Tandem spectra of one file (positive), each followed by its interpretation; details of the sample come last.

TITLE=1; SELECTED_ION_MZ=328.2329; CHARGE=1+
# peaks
74.0971|26.27
89.0602|100.00 "C4H9O2+"
124.0760|4.14
133.0862|50.34 "C6H13O3+"
177.1122|15.53 "C8H17O4+"
218.0813|4.87
219.2382|8.72
220.0967|6.01
236.0929|5.20
246.0756|4.68
246.1118|4.18
264.0873|8.20
282.1002|4.01
283.1761|19.06 "C12H27O7+ loss of C2H7N"
292.0822|4.05
303.3296|4.17
310.0901|6.27
310.1278|7.49
-> Best ion formula, uncertain: C14H34NO7+. This scan alone may not settle the call. Observed at 131 s.

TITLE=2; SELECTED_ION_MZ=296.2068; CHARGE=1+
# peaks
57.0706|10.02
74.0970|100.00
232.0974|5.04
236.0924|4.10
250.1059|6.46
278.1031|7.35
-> By mass alone: 74.0970 C4H12N+. Ranked ion formulas (unconfirmed): C13H30NO6+ (40% of fragment height). Observed at 127 s.

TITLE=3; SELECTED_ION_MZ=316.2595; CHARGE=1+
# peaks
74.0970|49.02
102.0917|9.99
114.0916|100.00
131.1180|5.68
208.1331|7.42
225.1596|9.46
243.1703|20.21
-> Ranked ion formulas (unconfirmed): C16H34N3O3+ (70% of fragment height). The first would be C16H33N3O3 as [M+H]+. Assuming C16H34N3O3+: assigned ions: 243.1703 C12H23N2O3+, 131.1180 C6H15N2O+, 114.0916 C6H12NO+, 102.0917 C5H12NO+, 74.0970 C4H12N+. Observed at 127 s.

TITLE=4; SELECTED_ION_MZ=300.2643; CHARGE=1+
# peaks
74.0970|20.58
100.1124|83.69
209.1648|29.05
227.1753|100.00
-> By mass alone: 100.1124 C6H14N+, 74.0970 C4H12N+. Observed at 134 s.

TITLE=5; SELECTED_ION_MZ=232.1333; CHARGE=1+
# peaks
55.0550|1.99 "C4H7+"
60.0447|1.42 "C2H6NO+"
69.0705|1.74 "C5H9+"
79.0548|2.51 "C6H7+"
81.0704|1.53 "C6H9+"
96.0812|3.58 "C6H10N+"
97.0652|2.01 "C6H9O+"
101.0601|3.05 "C5H9O2+"
111.0809|5.33 "C7H11O+"
112.0761|3.37 "C6H10NO+"
113.0601|1.83 "C6H9O2+"
114.0915|10.22 "C6H12NO+"
124.0756|1.37 "C7H10NO+"
132.0656|2.04
132.1020|2.03 "C6H14NO2+"
140.0703|2.27 "C7H10NO2+ loss of C7H8"
141.0554|1.45
158.0960|2.41 "C11H12N+ loss of C3H6O2"
174.1276|2.42 "C12H16N+ loss of C2H2O2"
186.0924|1.38 "C12H12NO+ loss of C2H6O"
186.1275|15.15 "C13H16N+ loss of CH2O2"
188.1427|1.62
204.1013|2.37
214.1219|2.46
214.1580|1.97
218.1297|3.65
218.1552|1.87
232.1331|100.00 "precursor"
-> Ion formula C14H18NO2+; adduct and structure open. This scan alone may not settle the call. Observed at 125 s.

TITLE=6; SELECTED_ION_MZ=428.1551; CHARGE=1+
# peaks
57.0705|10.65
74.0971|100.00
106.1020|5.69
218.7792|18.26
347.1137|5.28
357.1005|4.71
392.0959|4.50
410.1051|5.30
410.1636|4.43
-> Ranked ion formulas (unconfirmed): C19H26NO10+ (50% of fragment height). Assuming C19H26NO10+: fragment formulas: 347.1137 C18H19O7+, 57.0705 C4H9+. Observed at 125 s.

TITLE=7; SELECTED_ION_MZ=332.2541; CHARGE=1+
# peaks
74.0970|10.99 "C4H12N+"
96.0812|6.99 "C6H10N+"
114.0916|100.00 "C6H12NO+"
131.1181|4.63 "C6H15N2O+"
206.1175|5.29
224.1280|10.87
241.1544|27.32
259.1651|17.69 "C12H23N2O4+ loss of C4H11N"
-> Best ion formula, uncertain: C16H34N3O4+. Observed at 132 s.

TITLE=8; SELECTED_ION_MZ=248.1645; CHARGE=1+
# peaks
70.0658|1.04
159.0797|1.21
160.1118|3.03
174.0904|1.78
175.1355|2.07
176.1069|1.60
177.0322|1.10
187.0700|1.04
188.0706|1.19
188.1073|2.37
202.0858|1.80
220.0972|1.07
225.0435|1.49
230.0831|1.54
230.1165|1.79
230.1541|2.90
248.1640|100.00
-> Ion formula C15H22NO2+; adduct and structure open. Observed at 132 s.

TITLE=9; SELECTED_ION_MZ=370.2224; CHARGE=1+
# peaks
57.0707|5.21 "C4H9+"
74.0970|65.82 "C4H12N+"
109.0651|3.10 "C7H9O+"
110.0600|3.23 "C6H8NO+"
121.0646|3.33 "C8H9O+"
124.0758|3.53 "C7H10NO+"
147.0805|3.88 "C10H11O+"
157.1015|4.81 "C12H13+"
164.0695|3.06
177.0918|3.49 "C11H13O2+"
206.0822|3.25
210.1486|4.46 "C12H20NO2+"
217.0869|3.42
220.0969|3.51
232.0978|3.41
243.1013|3.09
260.0931|4.54
271.0975|3.17
278.1032|4.27
282.1704|6.40 "C15H24NO4+ loss of C4H8O2"
292.0826|4.02
292.1188|3.52
306.0983|7.23
324.1084|5.25
334.0922|5.58
334.1311|3.23
352.1004|12.22
370.2244|100.00 "precursor"
-> Best ion formula, uncertain: C19H32NO6+. Observed at 130 s.

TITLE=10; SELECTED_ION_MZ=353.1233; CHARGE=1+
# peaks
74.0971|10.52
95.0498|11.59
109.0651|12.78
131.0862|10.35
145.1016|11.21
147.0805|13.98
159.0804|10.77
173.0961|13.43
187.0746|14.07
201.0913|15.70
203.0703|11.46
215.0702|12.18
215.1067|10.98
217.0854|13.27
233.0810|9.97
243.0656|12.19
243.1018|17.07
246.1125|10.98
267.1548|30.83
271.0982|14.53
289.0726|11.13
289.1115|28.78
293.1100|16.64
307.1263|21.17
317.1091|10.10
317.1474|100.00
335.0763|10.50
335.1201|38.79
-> Best ion formula, uncertain: C17H21O8+. Observed at 133 s.

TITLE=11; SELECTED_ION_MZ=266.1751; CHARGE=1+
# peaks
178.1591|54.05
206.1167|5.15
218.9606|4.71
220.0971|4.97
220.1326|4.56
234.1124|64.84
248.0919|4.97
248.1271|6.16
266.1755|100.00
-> Ion formula C15H24NO3+; adduct and structure open. Observed at 136 s.

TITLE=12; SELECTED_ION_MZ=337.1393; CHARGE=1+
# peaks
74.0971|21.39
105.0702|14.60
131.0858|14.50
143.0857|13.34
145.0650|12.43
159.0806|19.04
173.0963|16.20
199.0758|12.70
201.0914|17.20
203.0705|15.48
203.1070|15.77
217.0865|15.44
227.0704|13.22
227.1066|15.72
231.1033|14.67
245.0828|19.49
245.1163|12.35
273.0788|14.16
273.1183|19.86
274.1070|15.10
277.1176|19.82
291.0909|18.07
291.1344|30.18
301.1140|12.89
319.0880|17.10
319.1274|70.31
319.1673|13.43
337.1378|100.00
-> Mass differences fit CH2O2 to 291.1344. By mass alone: 159.0806 C11H11O+, 145.0650 C10H9O+, 143.0857 C11H11+, 131.0858 C10H11+, 105.0702 C8H9+, 74.0971 C4H12N+. Observed at 131 s.

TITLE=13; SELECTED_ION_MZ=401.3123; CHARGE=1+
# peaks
57.0705|6.29 "C4H9+"
69.0707|4.88 "C5H9+"
74.0971|60.30 "C4H12N+"
75.1003|8.70
95.0496|5.34 "C6H7O+"
96.0811|14.78 "C6H10N+"
97.0650|4.91 "C6H9O+"
98.0969|37.67 "C6H12N+"
114.0916|61.77 "C6H12NO+"
121.0649|5.14 "C8H9O+"
125.1075|7.26 "C7H13N2+"
126.0916|47.73 "C7H12NO+"
131.1179|23.75 "C6H15N2O+"
143.1181|26.95 "C7H15N2O+"
145.1008|5.32 "C11H13+"
183.0807|6.44 "C13H11O+"
185.0962|7.51 "C13H13O+"
187.0744|6.20
209.1638|11.29
227.1753|44.80 "C12H23N2O2+"
228.1599|9.01 "C12H22NO3+"
239.1753|38.01 "C13H23N2O2+"
244.2025|25.54 "C12H26N3O2+"
255.1084|5.46
256.2018|53.52 "C13H26N3O2+"
303.3283|6.20
352.2599|10.10 "C19H34N3O3+ loss of CH7NO"
369.2859|100.00
-> C20H41N4O4+; most likely C20H40N4O4 as [M+H]+. No structure assigned. Observed at 129 s.

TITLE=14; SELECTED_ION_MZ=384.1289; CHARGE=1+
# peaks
57.0705|13.29 "C4H9+"
58.0655|5.08 "C3H8N+"
74.0970|100.00 "C4H12N+"
95.1068|4.45
110.0607|4.68 "C6H8NO+"
133.0634|4.49
154.0489|4.64
161.0953|5.92
175.0758|6.78 "C11H11O2+"
188.1066|5.03 "C12H14NO+"
216.1003|4.46
219.9128|17.68
230.0812|7.31 "C13H12NO3+"
260.0911|7.22
274.1110|6.12
274.1435|4.66
292.1176|7.03
302.1053|7.99
320.1130|12.56 "C16H18NO6+ loss of CH2O2 + H2O"
338.1253|7.06 "C16H20NO7+ loss of CH2O2"
348.1075|9.51
366.1190|10.58 "C17H20NO8+ loss of H2O"
384.1234|13.20
-> Best ion formula, uncertain: C17H22NO9+. This scan alone may not settle the call. Observed at 127 s.

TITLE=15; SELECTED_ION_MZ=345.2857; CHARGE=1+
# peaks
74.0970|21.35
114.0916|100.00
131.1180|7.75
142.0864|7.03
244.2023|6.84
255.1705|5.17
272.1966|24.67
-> By mass alone: 142.0864 C7H12NO2+, 131.1180 C6H15N2O+, 114.0916 C6H12NO+, 74.0970 C4H12N+. Ranked ion formulas (unconfirmed): C17H37N4O3+ (62% of fragment height). Observed at 133 s.

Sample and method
Source given for the study: environmental samples
Instrument: Q Exactive
Study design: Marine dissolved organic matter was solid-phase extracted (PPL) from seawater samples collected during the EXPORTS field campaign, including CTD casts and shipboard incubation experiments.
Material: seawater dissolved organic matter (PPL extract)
Setting: CTD cast seawater
Method: LC-MS/MS positive mode, Q Exactive
Dataset: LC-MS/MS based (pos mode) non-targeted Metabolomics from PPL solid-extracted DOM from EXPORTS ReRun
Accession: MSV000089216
